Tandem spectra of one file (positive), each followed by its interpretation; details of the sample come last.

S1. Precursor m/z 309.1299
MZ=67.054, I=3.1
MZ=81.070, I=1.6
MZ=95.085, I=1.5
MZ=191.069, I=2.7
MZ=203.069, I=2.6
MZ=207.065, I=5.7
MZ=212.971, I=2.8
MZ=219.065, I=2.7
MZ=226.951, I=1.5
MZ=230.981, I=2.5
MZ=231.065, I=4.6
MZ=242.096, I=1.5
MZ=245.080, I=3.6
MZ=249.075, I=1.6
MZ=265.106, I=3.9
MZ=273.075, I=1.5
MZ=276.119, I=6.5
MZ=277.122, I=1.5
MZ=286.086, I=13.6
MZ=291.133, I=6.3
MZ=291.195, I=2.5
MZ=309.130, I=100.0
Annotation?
Ion formula probably C14H22NaO6+. This ion alone may not settle the call. It comes off at 98 s.

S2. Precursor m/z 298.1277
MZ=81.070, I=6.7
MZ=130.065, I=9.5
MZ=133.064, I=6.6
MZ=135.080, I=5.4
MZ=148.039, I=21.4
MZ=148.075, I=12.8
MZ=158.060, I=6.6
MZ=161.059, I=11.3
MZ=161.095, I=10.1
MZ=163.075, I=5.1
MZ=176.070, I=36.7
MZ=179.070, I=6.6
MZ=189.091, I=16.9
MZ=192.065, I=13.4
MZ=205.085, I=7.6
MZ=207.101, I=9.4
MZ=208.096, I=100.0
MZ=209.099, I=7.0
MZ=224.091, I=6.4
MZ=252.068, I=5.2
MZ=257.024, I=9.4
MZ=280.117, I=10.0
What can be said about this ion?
Tentatively Triticone E, CCC=C1C=CC(=O)C(O)C12C(=O)N(OC)C(C)(O)C2O (C14H19NO6, [M+H]+). It comes off at 100 s.
Possible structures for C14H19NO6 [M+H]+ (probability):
- Triticone E, CCC=C1C=CC(=O)C(O)C12C(=O)N(OC)C(C)(O)C2O (0.51)
- other (0.49)
Peak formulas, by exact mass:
- m/z 81.070 C6H9+
- m/z 130.065 C9H8N+
- m/z 133.064 C9H9O+
- m/z 135.080 C9H11O+
- m/z 148.039 C8H6NO2+
- m/z 148.075 C9H10NO+
- m/z 158.060 C10H8NO+
- m/z 161.059 C10H9O2+
- m/z 161.095 C11H13O+
- m/z 163.075 C10H11O2+
- m/z 176.070 C10H10NO2+
- m/z 179.070 C10H11O3+
- m/z 189.091 C12H13O2+
- m/z 192.065 C10H10NO3+
- m/z 205.085 C12H13O3+
- m/z 207.101 C12H15O3+
- m/z 208.096 C11H14NO3+
- m/z 224.091 C11H14NO4+
- m/z 280.117 C14H18NO5+

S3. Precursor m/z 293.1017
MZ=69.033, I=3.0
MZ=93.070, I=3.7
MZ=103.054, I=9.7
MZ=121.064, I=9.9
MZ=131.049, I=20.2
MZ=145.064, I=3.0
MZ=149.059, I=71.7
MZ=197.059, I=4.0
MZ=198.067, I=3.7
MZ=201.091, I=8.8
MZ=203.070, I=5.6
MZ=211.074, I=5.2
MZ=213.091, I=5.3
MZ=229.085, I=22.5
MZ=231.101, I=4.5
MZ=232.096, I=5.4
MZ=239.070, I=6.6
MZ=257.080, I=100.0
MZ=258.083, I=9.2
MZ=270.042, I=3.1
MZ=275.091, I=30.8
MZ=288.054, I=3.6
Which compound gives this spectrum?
[M+H]+ of C15H16O6; a weak lead is Altenuene, COc1cc(O)c2c(c1)C1=CC(O)C(O)CC1(C)OC2=O or something close to it. It comes off at 102 s.
Possible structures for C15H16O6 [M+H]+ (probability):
- Altenuene, COc1cc(O)c2c(c1)C1=CC(O)C(O)CC1(C)OC2=O (0.49)
- COC1=CC(=O)OC(CC(O)c2ccc3c(c2)OCO3)C1 (0.05)
- other (0.46)
Peak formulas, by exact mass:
- m/z 103.054 C8H7+
- m/z 121.064 C8H9O+
- m/z 131.049 C9H7O+
- m/z 149.059 C9H9O2+
- m/z 201.091 C13H13O2+
- m/z 203.070 C12H11O3+
- m/z 211.074 C14H11O2+
- m/z 213.091 C14H13O2+
- m/z 229.085 C14H13O3+
- m/z 231.101 C14H15O3+
- m/z 239.070 C15H11O3+
- m/z 257.080 C15H13O4+
- m/z 275.091 C15H15O5+

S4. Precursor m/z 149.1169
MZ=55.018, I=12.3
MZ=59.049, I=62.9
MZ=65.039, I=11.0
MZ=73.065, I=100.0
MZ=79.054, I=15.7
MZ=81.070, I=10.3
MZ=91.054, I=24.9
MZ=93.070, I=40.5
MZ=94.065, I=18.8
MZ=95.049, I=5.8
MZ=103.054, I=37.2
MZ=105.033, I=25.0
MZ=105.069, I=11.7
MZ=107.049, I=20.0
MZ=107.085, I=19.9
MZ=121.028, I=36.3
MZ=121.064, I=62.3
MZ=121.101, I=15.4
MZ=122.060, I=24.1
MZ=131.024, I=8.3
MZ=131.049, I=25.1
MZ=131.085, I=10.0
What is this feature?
C7H17O3+; most likely C7H16O3 as [M+H]+. No structure assigned. It comes off at 99 s.

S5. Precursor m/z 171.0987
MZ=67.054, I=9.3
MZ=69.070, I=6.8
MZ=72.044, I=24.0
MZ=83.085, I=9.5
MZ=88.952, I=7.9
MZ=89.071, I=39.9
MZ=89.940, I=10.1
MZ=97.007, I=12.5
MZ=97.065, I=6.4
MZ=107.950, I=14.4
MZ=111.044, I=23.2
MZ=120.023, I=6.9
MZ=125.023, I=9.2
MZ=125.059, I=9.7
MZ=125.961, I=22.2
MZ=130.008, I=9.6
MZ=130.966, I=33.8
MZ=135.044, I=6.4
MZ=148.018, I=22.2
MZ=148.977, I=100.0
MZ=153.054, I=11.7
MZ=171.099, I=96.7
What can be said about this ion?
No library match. Formula: undetermined. Fragments with one fitting formula: 125.059 C7H9O2+, 111.044 C6H7O2+, 97.065 C6H9O+. It comes off at 98 s.

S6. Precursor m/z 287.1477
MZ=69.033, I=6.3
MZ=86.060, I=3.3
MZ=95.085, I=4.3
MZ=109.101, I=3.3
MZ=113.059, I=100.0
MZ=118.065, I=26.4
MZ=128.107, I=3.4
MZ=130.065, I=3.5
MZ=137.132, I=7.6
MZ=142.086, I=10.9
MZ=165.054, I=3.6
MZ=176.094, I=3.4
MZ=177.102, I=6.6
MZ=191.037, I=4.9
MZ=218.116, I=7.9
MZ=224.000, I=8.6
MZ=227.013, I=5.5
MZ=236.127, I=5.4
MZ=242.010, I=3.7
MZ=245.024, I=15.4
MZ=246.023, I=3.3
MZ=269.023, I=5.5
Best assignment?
Tentatively C=C(C)C(=O)OCCOCCOCCOC(=O)C(=C)C (C14H22O6, [M+H]+). It comes off at 99 s.
Possible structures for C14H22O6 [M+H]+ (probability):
- C=C(C)C(=O)OCCOCCOCCOC(=O)C(=C)C (0.59)
- other (0.41)
Peak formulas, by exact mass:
- m/z 69.033 C4H5O+
- m/z 95.085 C7H11+
- m/z 113.059 C6H9O2+
- m/z 137.132 C10H17+

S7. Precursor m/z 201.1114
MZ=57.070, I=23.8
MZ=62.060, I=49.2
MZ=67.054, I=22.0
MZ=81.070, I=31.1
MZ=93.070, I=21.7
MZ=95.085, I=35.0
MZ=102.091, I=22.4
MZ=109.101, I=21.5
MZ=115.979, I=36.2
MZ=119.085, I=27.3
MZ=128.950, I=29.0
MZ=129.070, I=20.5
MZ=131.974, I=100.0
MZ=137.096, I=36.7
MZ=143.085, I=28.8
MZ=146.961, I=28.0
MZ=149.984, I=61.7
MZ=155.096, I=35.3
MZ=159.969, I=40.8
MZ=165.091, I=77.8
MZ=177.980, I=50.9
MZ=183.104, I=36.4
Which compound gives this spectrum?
C10H17O4+; most likely C10H16O4 as [M+H]+. No structure assigned. It comes off at 99 s.

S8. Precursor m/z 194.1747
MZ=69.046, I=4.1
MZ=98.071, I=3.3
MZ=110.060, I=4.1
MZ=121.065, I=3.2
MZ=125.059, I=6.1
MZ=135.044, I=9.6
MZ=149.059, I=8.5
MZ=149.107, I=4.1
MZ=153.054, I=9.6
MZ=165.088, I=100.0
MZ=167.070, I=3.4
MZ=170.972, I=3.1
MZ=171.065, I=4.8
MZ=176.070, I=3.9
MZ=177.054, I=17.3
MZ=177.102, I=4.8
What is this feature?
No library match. Formula: undetermined. It comes off at 96 s.

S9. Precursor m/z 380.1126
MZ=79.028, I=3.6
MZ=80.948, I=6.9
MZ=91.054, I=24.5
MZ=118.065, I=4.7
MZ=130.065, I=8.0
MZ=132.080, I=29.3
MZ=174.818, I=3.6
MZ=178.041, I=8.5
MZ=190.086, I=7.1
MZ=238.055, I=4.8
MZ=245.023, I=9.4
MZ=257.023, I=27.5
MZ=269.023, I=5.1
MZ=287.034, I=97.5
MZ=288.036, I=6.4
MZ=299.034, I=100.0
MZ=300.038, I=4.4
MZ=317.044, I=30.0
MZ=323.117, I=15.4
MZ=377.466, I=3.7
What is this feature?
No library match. Candidate ion formulas, none certain: C19H20ClN3NaO2+ (score 0.19, explains 80%). Fragments with one fitting formula: 132.080 C9H10N+, 130.065 C9H8N+, 91.054 C7H7+. Possible markers: 91.054 (benzyl or tropylium). It comes off at 102 s.

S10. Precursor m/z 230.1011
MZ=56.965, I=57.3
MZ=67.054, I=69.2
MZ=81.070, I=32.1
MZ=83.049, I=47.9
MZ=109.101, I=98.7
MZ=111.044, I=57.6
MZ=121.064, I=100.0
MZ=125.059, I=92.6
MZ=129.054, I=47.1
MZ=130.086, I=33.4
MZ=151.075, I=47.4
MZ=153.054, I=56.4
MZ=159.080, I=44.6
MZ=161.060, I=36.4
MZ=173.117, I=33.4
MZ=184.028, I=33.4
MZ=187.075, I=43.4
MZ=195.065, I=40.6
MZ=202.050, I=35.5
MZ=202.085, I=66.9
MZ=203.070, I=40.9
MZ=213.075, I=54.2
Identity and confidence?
Ion formula probably C10H16NO5+. A better scan would help confirm this. It comes off at 99 s.
Peak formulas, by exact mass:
- m/z 67.054 C5H7+
- m/z 81.070 C6H9+
- m/z 83.049 C5H7O+
- m/z 109.101 C8H13+
- m/z 111.044 C6H7O2+
- m/z 121.064 C8H9O+
- m/z 125.059 C7H9O2+
- m/z 129.054 C6H9O3+
- m/z 151.075 C9H11O2+
- m/z 153.054 C8H9O3+
- m/z 195.065 C10H11O4+
- m/z 213.075 C10H13O5+

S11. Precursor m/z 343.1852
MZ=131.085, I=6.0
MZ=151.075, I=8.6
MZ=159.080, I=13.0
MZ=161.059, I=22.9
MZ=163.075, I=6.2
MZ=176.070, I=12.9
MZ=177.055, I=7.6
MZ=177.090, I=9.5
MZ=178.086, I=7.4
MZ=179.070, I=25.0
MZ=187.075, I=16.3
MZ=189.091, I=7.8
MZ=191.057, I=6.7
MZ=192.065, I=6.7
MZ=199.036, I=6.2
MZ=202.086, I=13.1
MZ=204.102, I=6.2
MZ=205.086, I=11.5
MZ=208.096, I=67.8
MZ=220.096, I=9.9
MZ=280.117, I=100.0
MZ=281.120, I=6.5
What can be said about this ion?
C16H27N2O6+; most likely C16H23NO6 as [M+NH4]+. No structure assigned. It comes off at 103 s.
Peak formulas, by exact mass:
- m/z 131.085 C10H11+
- m/z 151.075 C9H11O2+
- m/z 159.080 C11H11O+
- m/z 161.059 C10H9O2+
- m/z 163.075 C10H11O2+
- m/z 176.070 C10H10NO2+
- m/z 177.055 C10H9O3+
- m/z 177.090 C11H13O2+
- m/z 178.086 C10H12NO2+
- m/z 179.070 C10H11O3+
- m/z 187.075 C12H11O2+
- m/z 208.096 C11H14NO3+
- m/z 280.117 C14H18NO5+

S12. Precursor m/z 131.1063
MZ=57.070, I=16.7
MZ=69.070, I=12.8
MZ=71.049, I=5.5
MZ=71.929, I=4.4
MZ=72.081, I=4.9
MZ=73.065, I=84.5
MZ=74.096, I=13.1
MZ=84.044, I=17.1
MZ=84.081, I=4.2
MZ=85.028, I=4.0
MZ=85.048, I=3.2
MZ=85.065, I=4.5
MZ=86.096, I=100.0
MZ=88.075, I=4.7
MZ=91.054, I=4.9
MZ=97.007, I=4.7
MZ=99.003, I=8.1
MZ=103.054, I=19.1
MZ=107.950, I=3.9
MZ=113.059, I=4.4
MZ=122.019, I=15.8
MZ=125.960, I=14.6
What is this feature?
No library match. Formula: undetermined. Fragments with one fitting formula: 86.096 C5H12N+, 74.096 C4H12N+, 73.065 C4H9O+, 71.049 C4H7O+, 69.070 C5H9+, 57.070 C4H9+. Possible markers: 86.096 (leucine or isoleucine immonium). It comes off at 99 s.

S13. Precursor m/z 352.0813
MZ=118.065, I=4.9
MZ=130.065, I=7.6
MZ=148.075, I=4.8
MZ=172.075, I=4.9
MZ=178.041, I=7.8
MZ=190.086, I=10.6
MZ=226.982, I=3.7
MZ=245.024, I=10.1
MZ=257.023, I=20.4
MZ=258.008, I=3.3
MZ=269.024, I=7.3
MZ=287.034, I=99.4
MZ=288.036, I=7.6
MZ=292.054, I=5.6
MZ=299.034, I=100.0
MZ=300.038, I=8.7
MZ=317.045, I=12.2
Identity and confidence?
Tentatively CC(=O)Nc1ccc(C(O)C(CO)NC(=O)C(Cl)Cl)cc1 (C13H16Cl2N2O4, [M+NH4]+). Likely class: Benzene and substituted derivatives. It comes off at 102 s.
Possible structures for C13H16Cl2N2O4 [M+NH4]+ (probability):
- CC(=O)Nc1ccc(C(O)C(CO)NC(=O)C(Cl)Cl)cc1 (0.67)
- CC(=O)Nc1cccc(C(O)C(CO)NC(=O)C(Cl)Cl)c1 (in silico) (0.03)
- other (0.30)
Peak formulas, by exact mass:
- m/z 118.065 C8H8N+
- m/z 130.065 C9H8N+
- m/z 148.075 C9H10NO+
- m/z 172.075 C11H10NO+
- m/z 178.041 C10H9ClN+
- m/z 190.086 C11H12NO2+
- m/z 245.024 C10H11Cl2N2O+
- m/z 257.023 C11H11Cl2N2O+
- m/z 269.024 C12H11Cl2N2O+
- m/z 287.034 C12H13Cl2N2O2+
- m/z 299.034 C13H13Cl2N2O2+
- m/z 317.045 C13H15Cl2N2O3+

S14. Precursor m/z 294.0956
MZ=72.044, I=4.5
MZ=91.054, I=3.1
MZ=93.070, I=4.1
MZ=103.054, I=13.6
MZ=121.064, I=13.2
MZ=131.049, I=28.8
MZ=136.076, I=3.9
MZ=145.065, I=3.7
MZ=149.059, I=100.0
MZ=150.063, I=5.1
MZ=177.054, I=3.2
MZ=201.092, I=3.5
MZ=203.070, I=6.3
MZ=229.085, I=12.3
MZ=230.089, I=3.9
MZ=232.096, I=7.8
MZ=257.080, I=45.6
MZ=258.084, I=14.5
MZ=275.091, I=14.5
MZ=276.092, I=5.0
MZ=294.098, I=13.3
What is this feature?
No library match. Formula: undetermined. Fragments with one fitting formula: 121.064 C8H9O+, 103.054 C8H7+. It comes off at 100 s.

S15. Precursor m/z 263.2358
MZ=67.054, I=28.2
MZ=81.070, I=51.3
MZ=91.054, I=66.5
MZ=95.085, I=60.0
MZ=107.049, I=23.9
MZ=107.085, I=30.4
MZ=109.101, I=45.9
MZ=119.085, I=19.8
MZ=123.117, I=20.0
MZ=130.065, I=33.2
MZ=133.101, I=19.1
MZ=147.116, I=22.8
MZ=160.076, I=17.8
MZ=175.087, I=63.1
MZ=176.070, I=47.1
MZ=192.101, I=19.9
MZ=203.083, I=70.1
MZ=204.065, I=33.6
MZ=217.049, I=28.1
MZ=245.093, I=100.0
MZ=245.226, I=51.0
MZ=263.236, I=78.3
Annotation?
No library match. Formula: undetermined. Mass differences fit H2O to 245.226. Fragments with one fitting formula: 147.116 C11H15+, 133.101 C10H13+, 123.117 C9H15+, 119.085 C9H11+, 109.101 C8H13+, 107.085 C8H11+, 107.049 C7H7O+, 95.085 C7H11+, 91.054 C7H7+, 81.070 C6H9+, 67.054 C5H7+. Possible markers: 91.054 (benzyl or tropylium). It comes off at 99 s.

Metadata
Organism or sample type: Alternaria
Instrument: Q Exactive
Study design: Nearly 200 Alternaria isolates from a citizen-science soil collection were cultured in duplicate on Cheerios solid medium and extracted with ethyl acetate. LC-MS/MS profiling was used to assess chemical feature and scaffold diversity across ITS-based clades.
Extract: ethyl acetate
Method: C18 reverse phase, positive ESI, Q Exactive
Material: fungal culture extract
Time: 3 weeks
Project: Chemical and Genetic Fungal Diversity
